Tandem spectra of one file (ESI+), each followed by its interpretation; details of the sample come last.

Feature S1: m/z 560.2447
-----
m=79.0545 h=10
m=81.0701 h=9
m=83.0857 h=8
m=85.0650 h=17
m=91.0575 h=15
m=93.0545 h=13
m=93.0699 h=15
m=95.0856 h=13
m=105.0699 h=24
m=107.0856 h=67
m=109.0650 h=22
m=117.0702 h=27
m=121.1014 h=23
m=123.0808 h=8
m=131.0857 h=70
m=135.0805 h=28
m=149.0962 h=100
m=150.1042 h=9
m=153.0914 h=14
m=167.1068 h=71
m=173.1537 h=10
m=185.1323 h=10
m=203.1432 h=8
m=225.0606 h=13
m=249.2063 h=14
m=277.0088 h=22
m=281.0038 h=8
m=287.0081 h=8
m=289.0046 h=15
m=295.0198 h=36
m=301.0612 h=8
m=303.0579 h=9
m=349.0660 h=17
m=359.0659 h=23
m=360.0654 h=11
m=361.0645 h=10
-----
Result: By mass alone: 173.1537 C10H21O2+, 167.1068 C10H15O2+, 153.0914 C9H13O2+, 149.0962 C10H13O+, 135.0805 C9H11O+, 131.0857 C10H11+, 123.0808 C8H11O+, 121.1014 C9H13+, 117.0702 C9H9+, 109.0650 C7H9O+, 107.0856 C8H11+, 105.0699 C8H9+, 95.0856 C7H11+, 93.0699 C7H9+, 93.0545 C3H9O3+, 85.0650 C5H9O+, 83.0857 C6H11+, 81.0701 C6H9+, 79.0545 C6H7+. Candidate ion formulas, none certain: C24H38N3O12+ (score 0.40, explains 84%). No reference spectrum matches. Retention 675 s.

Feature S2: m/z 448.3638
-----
m=81.0701 h=12 = C6H9+
m=83.0857 h=7 = C6H11+
m=85.0650 h=18 = C5H9O+
m=93.0703 h=3
m=95.0495 h=3
m=95.0855 h=10 = C7H11+
m=103.0753 h=6 = C5H11O2+
m=107.0861 h=5 = C8H11+
m=109.0653 h=3
m=109.1013 h=13 = C8H13+
m=111.1174 h=4 = C8H15+
m=113.0595 h=8 = C6H9O2+
m=119.0861 h=3
m=121.1015 h=5 = C9H13+
m=123.1173 h=3
m=127.0760 h=4 = C7H11O2+
m=137.0964 h=2
m=137.1330 h=4 = C10H17+
m=149.0235 h=14
m=149.0967 h=4 = C10H13O+
m=150.0274 h=5
m=166.1227 h=5 = C10H16NO+
m=173.1177 h=3
m=183.1383 h=3
m=199.1330 h=100 = C11H19O3+
m=200.1363 h=30
m=201.1382 h=18
m=213.1492 h=5 = C12H21O3+
m=239.1653 h=3
m=267.1957 h=12
m=275.1873 h=4
m=276.1895 h=2
m=277.1923 h=4
m=281.2119 h=5
m=284.2246 h=3
m=285.2066 h=3
-----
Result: Likely formula C24H46O6 ([M+NH4]+, ion C24H50NO6+). A better scan would help confirm this. Retention 674 s.

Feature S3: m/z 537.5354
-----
m=91.0575 h=29
m=107.0854 h=2
m=131.0862 h=2
m=149.0454 h=2
m=149.0962 h=3
m=167.0558 h=3
m=167.1065 h=2
m=223.0639 h=17
m=225.0433 h=12
m=227.0226 h=3
m=268.9785 h=7
m=281.2954 h=33 = C18H37N2+
m=282.2795 h=100 = C18H36NO+
m=285.0099 h=24
m=286.0101 h=4
m=299.0619 h=14
m=299.3061 h=24 = C18H39N2O+
m=300.0623 h=4
m=303.0205 h=4
m=355.0705 h=40
m=356.0707 h=8
m=371.1021 h=6
m=373.0811 h=5
m=537.5357 h=8 = C34H69N2O2+ precursor
-----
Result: [M+H]+ of C34H68N2O2; a weak lead is N-[2-(hexadecanoylamino)ethyl]hexadecanamide, CCCCCCCCCCCCCCCC(=O)NCCNC(=O)CCCCCCCCCCCCCCC or something close to it. Likely class: Fatty Acyls. Retention 676 s.
Candidates for C34H68N2O2 [M+H]+, with the chance of each: N-[2-(hexadecanoylamino)ethyl]hexadecanamide, CCCCCCCCCCCCCCCC(=O)NCCNC(=O)CCCCCCCCCCCCCCC (0.57) | something else (0.43)

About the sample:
Source given for the study: environmental samples
Acquired on: Q Exactive
Study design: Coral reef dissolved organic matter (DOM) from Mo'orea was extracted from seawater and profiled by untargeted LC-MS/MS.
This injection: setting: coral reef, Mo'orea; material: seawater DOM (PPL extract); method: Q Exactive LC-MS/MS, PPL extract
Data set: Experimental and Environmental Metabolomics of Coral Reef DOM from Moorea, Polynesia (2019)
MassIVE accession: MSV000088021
